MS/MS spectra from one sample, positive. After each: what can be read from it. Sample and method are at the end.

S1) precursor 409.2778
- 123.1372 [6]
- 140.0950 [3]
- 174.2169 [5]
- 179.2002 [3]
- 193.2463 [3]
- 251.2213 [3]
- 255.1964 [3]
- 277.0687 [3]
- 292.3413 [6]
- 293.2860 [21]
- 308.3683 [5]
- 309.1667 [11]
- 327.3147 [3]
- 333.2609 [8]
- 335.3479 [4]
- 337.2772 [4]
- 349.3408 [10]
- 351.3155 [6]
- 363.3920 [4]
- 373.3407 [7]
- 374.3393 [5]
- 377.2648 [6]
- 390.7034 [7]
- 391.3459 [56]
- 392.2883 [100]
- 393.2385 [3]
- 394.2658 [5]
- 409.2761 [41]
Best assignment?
Ion formula probably C21H37N4O4+. Another ion of the same compound would help confirm this. Much of the strong signal is not assigned to this ion. RT 223 s.

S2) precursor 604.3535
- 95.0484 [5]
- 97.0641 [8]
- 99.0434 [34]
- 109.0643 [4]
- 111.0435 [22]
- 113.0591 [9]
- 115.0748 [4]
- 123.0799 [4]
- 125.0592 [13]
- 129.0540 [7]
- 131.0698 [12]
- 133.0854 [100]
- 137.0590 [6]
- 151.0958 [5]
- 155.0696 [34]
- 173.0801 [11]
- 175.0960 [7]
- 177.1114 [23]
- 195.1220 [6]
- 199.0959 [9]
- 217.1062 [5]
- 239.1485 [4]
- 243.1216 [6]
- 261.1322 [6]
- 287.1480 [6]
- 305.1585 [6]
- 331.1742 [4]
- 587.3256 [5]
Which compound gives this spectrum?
Main product ions: 155.0696 C8H11O3+, 133.0854 C6H13O3+. C26H54NO14+; most likely C26H50O14 as [M+NH4]+. No structure assigned. RT 193 s.

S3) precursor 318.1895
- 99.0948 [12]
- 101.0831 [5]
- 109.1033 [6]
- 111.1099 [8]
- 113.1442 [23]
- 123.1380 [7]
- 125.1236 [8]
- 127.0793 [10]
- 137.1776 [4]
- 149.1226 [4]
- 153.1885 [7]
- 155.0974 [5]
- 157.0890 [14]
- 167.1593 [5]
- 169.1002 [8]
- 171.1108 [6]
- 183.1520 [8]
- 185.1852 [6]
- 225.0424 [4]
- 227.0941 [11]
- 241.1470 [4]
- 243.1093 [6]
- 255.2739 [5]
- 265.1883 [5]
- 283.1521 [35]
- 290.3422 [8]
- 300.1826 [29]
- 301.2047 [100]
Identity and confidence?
Mass differences fit H2O + NH3 to 283.1521. Ion formula probably C15H28NO6+. A better scan would help confirm this. Much of the strong signal is not assigned to this ion. RT 206 s.

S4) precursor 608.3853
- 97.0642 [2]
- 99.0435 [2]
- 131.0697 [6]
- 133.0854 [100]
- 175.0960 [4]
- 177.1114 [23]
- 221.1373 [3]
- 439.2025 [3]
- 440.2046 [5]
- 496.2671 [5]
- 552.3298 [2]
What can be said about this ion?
[M+NH4]+ of C26H54O14; best candidate, uncertain: HO-PEG13-OH, OCCOCCOCCOCCOCCOCCOCCOCCOCCOCCOCCOCCOCCO. RT 200 s.
Ranked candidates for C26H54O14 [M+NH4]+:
HO-PEG13-OH, OCCOCCOCCOCCOCCOCCOCCOCCOCCOCCOCCOCCOCCO 0.60
other 0.40

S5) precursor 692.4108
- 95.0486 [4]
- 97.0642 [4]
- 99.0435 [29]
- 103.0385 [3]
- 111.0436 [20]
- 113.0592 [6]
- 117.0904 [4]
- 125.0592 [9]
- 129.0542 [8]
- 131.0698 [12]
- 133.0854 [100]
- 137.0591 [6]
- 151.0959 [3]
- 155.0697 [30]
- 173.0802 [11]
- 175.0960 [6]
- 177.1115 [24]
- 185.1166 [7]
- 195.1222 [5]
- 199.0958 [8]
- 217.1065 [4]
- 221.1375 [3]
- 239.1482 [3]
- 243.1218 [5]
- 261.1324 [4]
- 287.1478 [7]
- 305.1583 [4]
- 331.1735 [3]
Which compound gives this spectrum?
Small ions: 155.0697 C8H11O3+, 133.0854 C6H13O3+, 99.0435 C5H7O2+. Commonly read as 133.0854 (polyethylene glycol unit), though other structures fit. Candidate ion formulas, none certain: C41H58NO8+, score 0.31. RT 202 s.

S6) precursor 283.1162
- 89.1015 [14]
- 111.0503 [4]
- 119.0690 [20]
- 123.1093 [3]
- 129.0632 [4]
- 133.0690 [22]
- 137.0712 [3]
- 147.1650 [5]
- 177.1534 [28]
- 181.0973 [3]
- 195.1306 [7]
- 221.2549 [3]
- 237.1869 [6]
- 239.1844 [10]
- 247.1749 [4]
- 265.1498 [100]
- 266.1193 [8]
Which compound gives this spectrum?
Ion formula probably C14H19O6+. A better scan would help confirm this. Much of the strong signal is not assigned to this ion. RT 206 s.

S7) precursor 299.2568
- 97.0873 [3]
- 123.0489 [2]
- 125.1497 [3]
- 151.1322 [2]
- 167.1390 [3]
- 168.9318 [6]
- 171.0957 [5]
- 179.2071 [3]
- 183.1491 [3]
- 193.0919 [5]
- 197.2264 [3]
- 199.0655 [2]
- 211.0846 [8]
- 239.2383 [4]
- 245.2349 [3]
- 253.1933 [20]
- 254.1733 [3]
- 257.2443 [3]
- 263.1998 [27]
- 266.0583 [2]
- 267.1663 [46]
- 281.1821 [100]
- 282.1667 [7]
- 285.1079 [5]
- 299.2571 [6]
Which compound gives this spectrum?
Composition C18H35O3+; not identified further. A better scan would help confirm this. Much of the strong signal is not assigned to this ion. RT 200 s.

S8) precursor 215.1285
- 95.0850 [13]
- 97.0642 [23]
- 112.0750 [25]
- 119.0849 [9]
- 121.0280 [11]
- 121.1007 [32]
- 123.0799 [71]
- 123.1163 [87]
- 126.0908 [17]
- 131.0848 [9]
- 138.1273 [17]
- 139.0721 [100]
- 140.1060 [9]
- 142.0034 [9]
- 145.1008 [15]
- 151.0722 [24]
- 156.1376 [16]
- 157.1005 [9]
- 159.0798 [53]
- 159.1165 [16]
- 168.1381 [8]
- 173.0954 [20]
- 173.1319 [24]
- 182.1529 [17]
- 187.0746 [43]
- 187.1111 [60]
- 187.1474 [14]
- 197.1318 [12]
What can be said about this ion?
Small ions: 123.1163 C9H15+, 123.0799 C8H11O+, 121.1007 C9H13+. RT 203 s.

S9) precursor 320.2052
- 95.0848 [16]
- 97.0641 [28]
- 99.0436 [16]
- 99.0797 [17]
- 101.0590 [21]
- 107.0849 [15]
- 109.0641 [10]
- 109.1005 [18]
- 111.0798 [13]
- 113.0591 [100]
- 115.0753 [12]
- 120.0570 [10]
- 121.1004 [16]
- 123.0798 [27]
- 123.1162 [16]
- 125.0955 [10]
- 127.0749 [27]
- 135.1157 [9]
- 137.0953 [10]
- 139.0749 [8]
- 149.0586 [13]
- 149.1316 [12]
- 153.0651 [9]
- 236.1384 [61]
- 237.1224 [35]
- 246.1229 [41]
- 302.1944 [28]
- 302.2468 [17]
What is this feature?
Mass differences fit H2O to 302.1944. Small ions: 127.0749 C7H11O2+, 113.0591 C6H9O2+, 109.1005 C8H13+. RT 197 s.

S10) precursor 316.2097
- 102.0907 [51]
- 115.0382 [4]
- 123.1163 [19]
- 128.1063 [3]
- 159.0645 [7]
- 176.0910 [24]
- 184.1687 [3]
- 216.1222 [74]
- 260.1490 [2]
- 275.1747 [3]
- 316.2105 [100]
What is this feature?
Fragment formulas: 216.1222 C10H18NO4+, 176.0910 C7H14NO4+, 159.0645 C7H11O4+, 123.1163 C9H15+, 115.0382 C5H7O3+, 102.0907 C5H12NO+. [M+H]+ of C16H29NO5; best candidate, uncertain: COC(=O)CCC(=O)OCCN1C(C)(C)CC(O)CC1(C)C. RT 209 s.
Ranked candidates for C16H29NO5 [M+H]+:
COC(=O)CCC(=O)OCCN1C(C)(C)CC(O)CC1(C)C 0.63
C=C(CC(=O)OC)OOCCN1C(C)(C)CC(O)CC1(C)C 0.06
COC(=O)CCC(=O)OCCN1C(C)(C)CCC(O)C1(C)C 0.03
other 0.28

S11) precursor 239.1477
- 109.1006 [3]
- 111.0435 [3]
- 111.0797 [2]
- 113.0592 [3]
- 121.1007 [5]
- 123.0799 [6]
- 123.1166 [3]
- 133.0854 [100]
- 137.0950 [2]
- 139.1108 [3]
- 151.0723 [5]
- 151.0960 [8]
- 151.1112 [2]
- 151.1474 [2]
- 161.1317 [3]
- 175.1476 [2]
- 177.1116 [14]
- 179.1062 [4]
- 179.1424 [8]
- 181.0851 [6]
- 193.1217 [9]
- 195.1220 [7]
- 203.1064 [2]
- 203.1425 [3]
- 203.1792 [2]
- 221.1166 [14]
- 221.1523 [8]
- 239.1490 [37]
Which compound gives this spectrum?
[M+H]+ of C10H22O6, probably pentaethylene glycol, OCCOCCOCCOCCOCCO. Class: Organooxygen compounds. RT 199 s.
Ranked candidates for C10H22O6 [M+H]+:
pentaethylene glycol, OCCOCCOCCOCCOCCO 0.86
other 0.14

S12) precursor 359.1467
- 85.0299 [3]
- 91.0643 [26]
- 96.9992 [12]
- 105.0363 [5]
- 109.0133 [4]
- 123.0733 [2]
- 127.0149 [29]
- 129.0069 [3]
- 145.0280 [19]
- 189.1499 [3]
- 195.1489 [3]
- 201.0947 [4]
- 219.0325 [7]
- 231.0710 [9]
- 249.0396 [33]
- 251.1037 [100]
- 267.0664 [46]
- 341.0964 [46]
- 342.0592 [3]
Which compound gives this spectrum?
Composition C20H23O6+; not identified further. A better scan would help confirm this. Much of the strong signal is not assigned to this ion. RT 199 s.

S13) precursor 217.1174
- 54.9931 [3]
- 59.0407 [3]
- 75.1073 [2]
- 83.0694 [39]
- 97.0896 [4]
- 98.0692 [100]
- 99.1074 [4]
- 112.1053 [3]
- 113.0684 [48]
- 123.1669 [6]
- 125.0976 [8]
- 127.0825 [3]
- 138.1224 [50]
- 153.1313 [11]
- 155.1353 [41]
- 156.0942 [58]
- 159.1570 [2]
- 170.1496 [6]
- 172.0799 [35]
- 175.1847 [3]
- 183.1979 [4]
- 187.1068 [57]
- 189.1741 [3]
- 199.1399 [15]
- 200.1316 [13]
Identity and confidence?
Mass differences fit CH2O to 187.1068. Composition C9H17N2O4+; not identified further. A better scan would help confirm this. RT 193 s.

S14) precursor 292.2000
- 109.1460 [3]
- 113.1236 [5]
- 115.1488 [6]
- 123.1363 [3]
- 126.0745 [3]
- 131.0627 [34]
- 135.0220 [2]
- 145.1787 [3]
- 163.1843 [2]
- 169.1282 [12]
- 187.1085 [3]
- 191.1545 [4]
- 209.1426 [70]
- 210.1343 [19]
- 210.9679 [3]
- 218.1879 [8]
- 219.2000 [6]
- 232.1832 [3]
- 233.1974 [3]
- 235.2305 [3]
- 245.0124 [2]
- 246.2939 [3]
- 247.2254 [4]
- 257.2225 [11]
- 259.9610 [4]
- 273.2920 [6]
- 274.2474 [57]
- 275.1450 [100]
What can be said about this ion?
Composition C16H26N3O2+; not identified further. A better scan would help confirm this. RT 211 s.

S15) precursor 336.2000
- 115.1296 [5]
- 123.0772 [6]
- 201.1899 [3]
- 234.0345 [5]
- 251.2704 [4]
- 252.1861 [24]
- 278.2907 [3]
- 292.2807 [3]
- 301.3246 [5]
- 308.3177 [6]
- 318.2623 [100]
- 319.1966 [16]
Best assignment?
Ion formula probably C15H30NO7+. Another ion of the same compound would help confirm this. Much of the strong signal is not assigned to this ion. RT 209 s.

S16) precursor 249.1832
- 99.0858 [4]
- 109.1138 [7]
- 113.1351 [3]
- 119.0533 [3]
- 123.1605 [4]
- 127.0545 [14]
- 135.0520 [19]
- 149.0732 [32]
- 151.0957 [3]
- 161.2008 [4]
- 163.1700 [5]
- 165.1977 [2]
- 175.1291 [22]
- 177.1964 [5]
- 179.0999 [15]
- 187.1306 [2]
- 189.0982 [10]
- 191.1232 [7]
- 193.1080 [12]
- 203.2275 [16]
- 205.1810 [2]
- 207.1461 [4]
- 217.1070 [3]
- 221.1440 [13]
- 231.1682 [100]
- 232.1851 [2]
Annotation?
Composition C16H25O2+; not identified further. A better scan would help confirm this. Much of the strong signal is not assigned to this ion. RT 221 s.

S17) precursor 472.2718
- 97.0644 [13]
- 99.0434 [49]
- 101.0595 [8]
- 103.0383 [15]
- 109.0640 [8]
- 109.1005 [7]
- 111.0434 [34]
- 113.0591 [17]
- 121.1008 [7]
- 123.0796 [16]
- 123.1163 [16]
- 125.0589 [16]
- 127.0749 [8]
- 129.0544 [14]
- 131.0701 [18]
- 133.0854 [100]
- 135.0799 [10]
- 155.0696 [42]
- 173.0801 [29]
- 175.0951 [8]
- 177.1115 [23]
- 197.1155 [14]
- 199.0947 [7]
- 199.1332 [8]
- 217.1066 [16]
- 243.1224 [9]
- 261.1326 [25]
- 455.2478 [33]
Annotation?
Fragments: 133.0854 C6H13O3+, 99.0434 C5H7O2+. C20H42NO11+; most likely C20H38O11 as [M+NH4]+. No structure assigned. RT 197 s.

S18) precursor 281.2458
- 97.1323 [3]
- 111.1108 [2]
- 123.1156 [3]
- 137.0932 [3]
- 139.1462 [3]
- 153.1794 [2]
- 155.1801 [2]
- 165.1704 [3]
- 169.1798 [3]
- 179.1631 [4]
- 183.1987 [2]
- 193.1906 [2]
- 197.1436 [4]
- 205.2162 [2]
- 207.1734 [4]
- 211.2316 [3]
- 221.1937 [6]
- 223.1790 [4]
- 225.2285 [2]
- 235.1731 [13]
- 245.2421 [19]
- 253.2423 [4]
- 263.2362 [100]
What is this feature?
Mass differences fit H2O to 263.2362. Fragment formulas: 263.2362 C18H31O+, 207.1734 C14H23O+. C18H33O2+; most likely C18H32O2 as [M+H]+. No structure assigned. RT 199 s.

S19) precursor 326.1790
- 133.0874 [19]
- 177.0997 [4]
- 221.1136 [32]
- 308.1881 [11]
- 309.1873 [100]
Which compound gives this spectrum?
Composition C13H28NO8+; not identified further. A better scan would help confirm this. Much of the strong signal is not assigned to this ion. RT 211 s.

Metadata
Source: Homo sapiens
MS platform: LTQ Orbitrap Velos
Extract: MPLEx chloroform phase (lipids)
Method: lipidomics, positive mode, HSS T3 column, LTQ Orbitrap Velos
Treatment: icMERS-CoV infection
Time: 48 h
Material: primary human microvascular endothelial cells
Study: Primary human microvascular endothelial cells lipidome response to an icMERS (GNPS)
